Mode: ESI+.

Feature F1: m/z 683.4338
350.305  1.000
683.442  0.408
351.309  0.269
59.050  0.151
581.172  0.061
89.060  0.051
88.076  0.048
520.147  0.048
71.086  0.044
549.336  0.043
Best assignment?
Small ions: 89.060 C4H9O2+, 59.050 C3H7O+. No formula scored well. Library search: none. RT = 626 s

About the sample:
Sample origin: Mus musculus
Mass spectrometer: Q Exactive
Strain: C57BL/6N
Extract: methanol-water (4:1)
Health: healthy
Method: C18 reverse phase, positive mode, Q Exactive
Treatment: control (no sleep deprivation)
Material: serum
Study: ONR Primary - plasma
Keywords: sleep, GNPS, plasma, metabolomics
MassIVE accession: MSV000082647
